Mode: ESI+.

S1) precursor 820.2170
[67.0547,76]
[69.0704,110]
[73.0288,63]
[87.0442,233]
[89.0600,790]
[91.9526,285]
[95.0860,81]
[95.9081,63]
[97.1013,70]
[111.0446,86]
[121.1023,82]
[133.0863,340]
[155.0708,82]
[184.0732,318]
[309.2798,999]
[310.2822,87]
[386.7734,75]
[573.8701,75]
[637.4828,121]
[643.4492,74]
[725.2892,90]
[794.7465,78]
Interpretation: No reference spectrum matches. Formula: undetermined. By mass alone: 121.1023 C9H13+, 97.1013 C7H13+, 95.0860 C7H11+, 89.0600 C4H9O2+, 87.0442 C4H7O2+, 73.0288 C3H5O2+, 69.0704 C5H9+, 67.0547 C5H7+. Often a marker: 89.0600 (polyethylene glycol unit); isomers are possible. The spectrum may be mixed. RT = 412 s Collision energy 27.5.

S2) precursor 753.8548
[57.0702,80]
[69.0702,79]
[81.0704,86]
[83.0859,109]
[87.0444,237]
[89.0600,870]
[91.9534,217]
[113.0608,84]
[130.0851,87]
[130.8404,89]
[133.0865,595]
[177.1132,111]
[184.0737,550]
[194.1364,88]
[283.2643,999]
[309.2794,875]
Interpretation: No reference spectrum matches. Formula: undetermined. By mass alone: 89.0600 C4H9O2+, 87.0444 C4H7O2+, 83.0859 C6H11+, 81.0704 C6H9+, 69.0702 C5H9+, 57.0702 C4H9+. Often a marker: 89.0600 (polyethylene glycol unit); isomers are possible. The spectrum may be mixed. RT = 412 s Collision energy 27.5.

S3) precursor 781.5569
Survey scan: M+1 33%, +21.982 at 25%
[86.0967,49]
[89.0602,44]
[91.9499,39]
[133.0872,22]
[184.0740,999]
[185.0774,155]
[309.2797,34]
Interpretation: Lipid PC 36:5 (C44H78NO8P, [M+H]+); chains and positions are not fixed. What was isolated is the M+1 isotope of that ion. RT = 414 s Collision energy 27.5.

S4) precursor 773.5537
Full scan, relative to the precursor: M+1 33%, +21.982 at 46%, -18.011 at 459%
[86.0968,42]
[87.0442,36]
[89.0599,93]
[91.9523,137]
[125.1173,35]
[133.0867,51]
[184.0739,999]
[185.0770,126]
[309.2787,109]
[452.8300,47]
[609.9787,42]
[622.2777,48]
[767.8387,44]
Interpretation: Probably PC 34:3;O, C42H78NO9P, as [M+H]+. What was isolated is the M+1 isotope of that ion. RT = 414 s Collision energy 27.5.

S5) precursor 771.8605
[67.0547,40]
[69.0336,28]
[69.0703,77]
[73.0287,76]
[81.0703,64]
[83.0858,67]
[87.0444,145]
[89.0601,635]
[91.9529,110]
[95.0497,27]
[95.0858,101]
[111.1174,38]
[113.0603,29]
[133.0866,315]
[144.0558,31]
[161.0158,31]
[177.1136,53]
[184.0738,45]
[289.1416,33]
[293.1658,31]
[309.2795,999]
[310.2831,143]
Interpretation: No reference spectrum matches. Formula: undetermined. By mass alone: 95.0858 C7H11+, 89.0601 C4H9O2+, 87.0444 C4H7O2+, 83.0858 C6H11+, 81.0703 C6H9+, 73.0287 C3H5O2+, 69.0703 C5H9+. Often a marker: 89.0601 (polyethylene glycol unit); isomers are possible. The spectrum may be mixed. RT = 415 s Collision energy 27.5.

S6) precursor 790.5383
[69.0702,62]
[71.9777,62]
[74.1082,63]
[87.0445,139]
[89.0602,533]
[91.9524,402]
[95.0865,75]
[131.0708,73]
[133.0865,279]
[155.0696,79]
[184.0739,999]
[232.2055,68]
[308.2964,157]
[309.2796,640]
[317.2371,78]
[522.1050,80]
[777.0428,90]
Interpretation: Ion C45H77NO8P+, likely [M+H-H2O]+ of C45H78NO9P; structure open. The spectrum may be mixed. RT = 415 s Collision energy 27.5.
Assigned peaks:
  69.0702 = C5H9+
  87.0445 = C4H7O2+
  95.0865 = C7H11+
  131.0708 = C6H11O3+
  155.0696 = C8H11O3+
  184.0739 = C5H15NO4P+
  232.2055 = C16H26N+
  308.2964 = C20H38NO+
  309.2796 = C20H37O2+

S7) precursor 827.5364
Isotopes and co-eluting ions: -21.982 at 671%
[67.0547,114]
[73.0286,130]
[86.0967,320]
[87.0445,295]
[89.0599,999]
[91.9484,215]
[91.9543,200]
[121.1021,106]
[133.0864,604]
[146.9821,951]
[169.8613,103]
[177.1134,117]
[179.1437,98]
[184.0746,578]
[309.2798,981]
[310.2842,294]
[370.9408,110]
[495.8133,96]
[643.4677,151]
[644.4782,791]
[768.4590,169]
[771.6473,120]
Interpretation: Probably PC 38:7, C46H78NO8P, as [M+Na]+. What was isolated is the M+1 isotope of that ion. RT = 417 s Collision energy 27.5.

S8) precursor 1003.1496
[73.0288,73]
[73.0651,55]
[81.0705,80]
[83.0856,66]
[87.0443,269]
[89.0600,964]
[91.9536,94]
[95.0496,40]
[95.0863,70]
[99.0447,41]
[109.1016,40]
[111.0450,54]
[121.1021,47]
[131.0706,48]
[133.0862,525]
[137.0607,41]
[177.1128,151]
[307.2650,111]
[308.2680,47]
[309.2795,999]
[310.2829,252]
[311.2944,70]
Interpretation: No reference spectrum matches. Formula: undetermined. By mass alone: 95.0863 C7H11+, 89.0600 C4H9O2+, 87.0443 C4H7O2+, 83.0856 C6H11+, 81.0705 C6H9+, 73.0288 C3H5O2+. Often a marker: 89.0600 (polyethylene glycol unit); isomers are possible. The spectrum may be mixed. RT = 417 s Collision energy 27.5.

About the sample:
Organism or sample type: Mus musculus
Acquired on: Thermo Q Exactive Orbitrap
Sample: treatment: vehicle; material: blood plasma; medium: control diet; diet: ctrl; sample source: Plasma; chromatography: Reversed phase; Thermo Acclaim C30 (150 x 2.1mm,3um)
Dataset: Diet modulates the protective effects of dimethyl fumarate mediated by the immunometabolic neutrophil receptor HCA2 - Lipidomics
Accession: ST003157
